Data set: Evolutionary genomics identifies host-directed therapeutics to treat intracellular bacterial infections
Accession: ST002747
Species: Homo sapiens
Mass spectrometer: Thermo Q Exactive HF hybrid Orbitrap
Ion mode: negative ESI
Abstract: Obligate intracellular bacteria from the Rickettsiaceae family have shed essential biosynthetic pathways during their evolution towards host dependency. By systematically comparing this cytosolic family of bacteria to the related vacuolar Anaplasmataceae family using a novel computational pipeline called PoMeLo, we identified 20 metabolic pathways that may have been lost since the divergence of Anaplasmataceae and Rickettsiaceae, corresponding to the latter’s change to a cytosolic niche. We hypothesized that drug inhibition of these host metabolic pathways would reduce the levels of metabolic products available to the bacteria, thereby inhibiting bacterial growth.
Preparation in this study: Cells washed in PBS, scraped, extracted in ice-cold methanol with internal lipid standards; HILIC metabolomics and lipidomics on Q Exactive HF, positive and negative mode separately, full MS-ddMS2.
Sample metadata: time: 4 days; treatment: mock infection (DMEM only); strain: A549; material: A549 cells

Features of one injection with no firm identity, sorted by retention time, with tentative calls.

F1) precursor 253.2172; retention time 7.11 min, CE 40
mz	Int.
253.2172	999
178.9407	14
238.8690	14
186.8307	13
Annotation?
Ion formula probably C16H29O2-. A better scan would help confirm this.

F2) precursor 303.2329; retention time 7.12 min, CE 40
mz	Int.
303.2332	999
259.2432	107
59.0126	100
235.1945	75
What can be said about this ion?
Composition C20H31O2-; not identified further. A better scan would help confirm this.

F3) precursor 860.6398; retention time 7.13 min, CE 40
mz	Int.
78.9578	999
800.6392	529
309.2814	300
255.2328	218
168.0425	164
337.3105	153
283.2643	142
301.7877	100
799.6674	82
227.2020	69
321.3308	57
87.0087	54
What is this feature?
Ion formula probably C47H91NO10P-. The spectrum may be mixed.

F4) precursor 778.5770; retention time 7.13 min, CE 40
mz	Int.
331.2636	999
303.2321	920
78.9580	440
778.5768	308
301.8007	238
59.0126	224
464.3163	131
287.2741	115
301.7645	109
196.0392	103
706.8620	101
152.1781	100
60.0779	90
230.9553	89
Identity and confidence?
A weak lead: PE 40:3, C45H84NO8P, [M-H-H2O]-. Another ion of the same compound would help confirm this.
Assigned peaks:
778.5768 = precursor
331.2636 = C22H35O2-
303.2321 = C20H31O2-
287.2741 = C21H35-
78.9580 = O3P-

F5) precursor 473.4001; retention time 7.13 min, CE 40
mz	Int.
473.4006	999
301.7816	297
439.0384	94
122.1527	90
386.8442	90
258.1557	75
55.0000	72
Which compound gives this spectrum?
Ion formula probably C31H53O3-. A better scan would help confirm this.

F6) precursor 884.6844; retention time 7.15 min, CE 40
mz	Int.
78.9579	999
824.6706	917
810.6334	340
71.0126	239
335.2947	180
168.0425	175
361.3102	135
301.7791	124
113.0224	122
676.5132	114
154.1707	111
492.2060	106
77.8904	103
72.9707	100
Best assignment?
Composition C50H94NO11-; not identified further.

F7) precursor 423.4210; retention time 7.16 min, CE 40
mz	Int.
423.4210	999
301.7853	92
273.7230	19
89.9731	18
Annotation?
Ion formula probably C28H55O2-.

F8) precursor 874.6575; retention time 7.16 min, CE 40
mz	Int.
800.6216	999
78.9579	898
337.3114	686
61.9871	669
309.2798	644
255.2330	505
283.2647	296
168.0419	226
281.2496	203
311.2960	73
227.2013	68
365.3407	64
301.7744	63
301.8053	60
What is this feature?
Composition C48H93NO10P-; not identified further.

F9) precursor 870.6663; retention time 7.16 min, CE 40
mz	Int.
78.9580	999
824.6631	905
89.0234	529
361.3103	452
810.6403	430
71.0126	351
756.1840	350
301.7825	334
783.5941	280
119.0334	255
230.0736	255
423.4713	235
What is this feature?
Ion formula probably C49H92NO11-. A better scan would help confirm this.

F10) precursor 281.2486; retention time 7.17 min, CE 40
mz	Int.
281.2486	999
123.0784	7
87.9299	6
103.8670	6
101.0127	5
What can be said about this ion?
Ion formula probably C18H33O2-. A better scan would help confirm this.

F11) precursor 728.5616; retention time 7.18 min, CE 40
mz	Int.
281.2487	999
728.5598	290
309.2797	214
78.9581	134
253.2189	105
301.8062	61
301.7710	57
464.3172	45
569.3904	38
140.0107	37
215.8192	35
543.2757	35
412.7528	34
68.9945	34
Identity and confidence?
Lipid PE O-36:2 (C41H80NO7P, [M-H]-); chains and positions are not fixed. A better scan would help confirm this.
Assigned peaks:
728.5598 = precursor
309.2797 = C20H37O2-
281.2487 = C18H33O2-
78.9581 = O3P-

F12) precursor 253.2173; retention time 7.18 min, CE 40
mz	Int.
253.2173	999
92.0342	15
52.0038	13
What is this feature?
Ion formula probably C16H29O2-. A better scan would help confirm this.

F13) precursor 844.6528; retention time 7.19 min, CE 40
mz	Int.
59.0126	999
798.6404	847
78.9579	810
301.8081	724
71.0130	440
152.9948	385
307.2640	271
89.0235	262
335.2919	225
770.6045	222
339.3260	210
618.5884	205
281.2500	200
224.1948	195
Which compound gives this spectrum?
Composition C47H90NO11-; not identified further. Another ion of the same compound would help confirm this.

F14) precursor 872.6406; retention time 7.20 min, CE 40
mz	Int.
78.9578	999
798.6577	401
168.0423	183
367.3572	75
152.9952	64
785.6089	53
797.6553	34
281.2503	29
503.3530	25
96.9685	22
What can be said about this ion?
Composition C48H91NO10P-; not identified further. The spectrum may be mixed.

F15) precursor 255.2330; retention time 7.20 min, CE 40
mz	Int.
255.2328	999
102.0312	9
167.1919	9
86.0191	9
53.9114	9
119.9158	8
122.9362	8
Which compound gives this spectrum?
Ion formula probably C16H31O2-. A better scan would help confirm this.

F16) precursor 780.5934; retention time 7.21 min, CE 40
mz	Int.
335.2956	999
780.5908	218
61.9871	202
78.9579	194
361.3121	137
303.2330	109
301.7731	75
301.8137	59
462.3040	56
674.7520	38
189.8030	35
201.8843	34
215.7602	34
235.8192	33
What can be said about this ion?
Ion formula probably C45H83NO7P-. Likely class: Glycerophospholipids. A better scan would help confirm this.
Assigned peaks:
780.5908 = precursor
335.2956 = C22H39O2-
303.2330 = C20H31O2-

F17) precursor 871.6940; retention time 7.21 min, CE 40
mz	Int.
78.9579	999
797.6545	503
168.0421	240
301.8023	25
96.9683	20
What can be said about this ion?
C49H96N2O8P-; most likely C47H93N2O6P as [M+CH3COO]-. No structure assigned.

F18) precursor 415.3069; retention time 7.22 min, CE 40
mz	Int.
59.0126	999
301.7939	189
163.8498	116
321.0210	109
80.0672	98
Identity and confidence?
Ion formula probably C23H43O6-.

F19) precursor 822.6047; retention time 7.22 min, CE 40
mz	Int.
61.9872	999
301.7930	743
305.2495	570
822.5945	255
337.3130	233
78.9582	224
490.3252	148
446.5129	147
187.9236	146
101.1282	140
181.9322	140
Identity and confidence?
Composition C47H85NO8P-; not identified further. A better scan would help confirm this.

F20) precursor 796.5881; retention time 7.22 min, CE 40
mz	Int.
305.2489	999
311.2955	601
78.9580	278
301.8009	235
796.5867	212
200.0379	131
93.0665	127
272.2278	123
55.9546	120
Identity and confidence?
Ion formula probably C45H83NO8P-. Likely class: Glycerophospholipids.
Assigned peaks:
796.5867 = precursor
311.2955 = C20H39O2-
305.2489 = C20H33O2-
78.9580 = O3P-

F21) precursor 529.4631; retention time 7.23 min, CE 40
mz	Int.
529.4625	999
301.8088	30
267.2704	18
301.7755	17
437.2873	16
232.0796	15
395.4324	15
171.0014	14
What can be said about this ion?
Ion formula probably C35H61O3-. A better scan would help confirm this.

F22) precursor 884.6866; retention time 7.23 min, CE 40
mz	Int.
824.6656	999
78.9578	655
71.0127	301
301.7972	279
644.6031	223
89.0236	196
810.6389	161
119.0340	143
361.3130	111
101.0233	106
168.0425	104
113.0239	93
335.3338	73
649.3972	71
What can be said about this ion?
Composition C50H94NO11-; not identified further.

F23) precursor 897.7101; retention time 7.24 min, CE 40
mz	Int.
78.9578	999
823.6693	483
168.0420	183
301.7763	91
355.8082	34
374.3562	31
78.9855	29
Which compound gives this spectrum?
Ion formula probably C51H98N2O8P-.

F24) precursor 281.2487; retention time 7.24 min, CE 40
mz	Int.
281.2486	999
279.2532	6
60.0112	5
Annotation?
Ion formula probably C18H33O2-. A better scan would help confirm this.

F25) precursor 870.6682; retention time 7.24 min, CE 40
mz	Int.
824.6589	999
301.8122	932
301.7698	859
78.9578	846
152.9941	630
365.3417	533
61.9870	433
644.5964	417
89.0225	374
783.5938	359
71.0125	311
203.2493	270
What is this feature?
Ion formula probably C49H92NO11-. Some main peaks are unassigned, so the spectrum may be mixed.

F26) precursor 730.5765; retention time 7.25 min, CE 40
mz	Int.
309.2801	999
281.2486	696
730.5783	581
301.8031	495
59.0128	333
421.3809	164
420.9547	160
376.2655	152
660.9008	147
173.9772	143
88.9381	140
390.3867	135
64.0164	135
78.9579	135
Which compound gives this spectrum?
C41H81NO7P-; most likely C41H82NO7P as [M-H]-. No structure assigned.
Assigned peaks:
730.5783 = precursor
421.3809 = C24H54O3P-
309.2801 = C20H37O2-
281.2486 = C18H33O2-

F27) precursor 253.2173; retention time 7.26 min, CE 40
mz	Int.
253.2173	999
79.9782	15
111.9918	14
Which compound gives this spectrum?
Composition C16H29O2-; not identified further. A better scan would help confirm this.

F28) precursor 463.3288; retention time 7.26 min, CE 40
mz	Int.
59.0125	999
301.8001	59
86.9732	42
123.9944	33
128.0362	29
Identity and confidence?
Ion formula probably C24H47O8-.

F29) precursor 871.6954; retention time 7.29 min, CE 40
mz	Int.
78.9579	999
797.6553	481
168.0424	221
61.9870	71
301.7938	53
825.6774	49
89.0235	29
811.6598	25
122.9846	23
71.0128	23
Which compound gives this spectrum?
C49H96N2O8P-; most likely C47H93N2O6P as [M+CH3COO]-. No structure assigned.
